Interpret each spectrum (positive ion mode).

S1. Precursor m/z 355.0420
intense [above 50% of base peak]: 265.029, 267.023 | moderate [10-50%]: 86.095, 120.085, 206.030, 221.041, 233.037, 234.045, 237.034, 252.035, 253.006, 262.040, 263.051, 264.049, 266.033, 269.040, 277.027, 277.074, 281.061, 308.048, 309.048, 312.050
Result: Mass differences fit C3H2O3 to 269.040. Retention 179 s.

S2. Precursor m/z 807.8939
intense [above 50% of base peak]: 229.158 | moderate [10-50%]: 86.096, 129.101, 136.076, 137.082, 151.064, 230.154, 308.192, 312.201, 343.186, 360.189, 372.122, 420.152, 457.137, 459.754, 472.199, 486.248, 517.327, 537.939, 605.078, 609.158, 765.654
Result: By mass alone: 136.076 C8H10NO+, 86.096 C5H12N+. Commonly read as 136.076 (tyrosine immonium), though other structures fit. Retention 209 s.

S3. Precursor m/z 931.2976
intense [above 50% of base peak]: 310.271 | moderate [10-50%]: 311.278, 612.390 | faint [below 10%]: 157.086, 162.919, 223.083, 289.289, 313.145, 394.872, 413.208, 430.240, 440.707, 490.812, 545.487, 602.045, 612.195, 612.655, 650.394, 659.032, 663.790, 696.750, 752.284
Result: By mass alone: 157.086 C8H13O3+. Retention 306 s.

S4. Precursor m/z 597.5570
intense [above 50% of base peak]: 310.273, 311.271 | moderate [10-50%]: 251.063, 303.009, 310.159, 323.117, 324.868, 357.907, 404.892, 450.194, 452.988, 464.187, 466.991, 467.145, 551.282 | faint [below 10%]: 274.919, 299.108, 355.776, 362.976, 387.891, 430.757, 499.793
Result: Ion formula probably C36H73N2O4+. Retention 307 s.

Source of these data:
Source given for the study: multiple bacteria species
Mass spectrometer: maXis
Preparation in this study: Cultures frozen, freeze-thawed, extracted with methanol, dried and resuspended in 50% methanol with sulfadimethoxine. Thermo UltiMate UPLC, Kinetex polar C18, Bruker maXis HD Q-ToF, positive ESI MS/MS.
Method: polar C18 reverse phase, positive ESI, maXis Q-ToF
Medium: fecal culture medium with bile salts
Time: 72 h anaerobic incubation
Material: bacterial culture
Extract: methanol
Strain: Bacteroides sp. 1_1_6
Study: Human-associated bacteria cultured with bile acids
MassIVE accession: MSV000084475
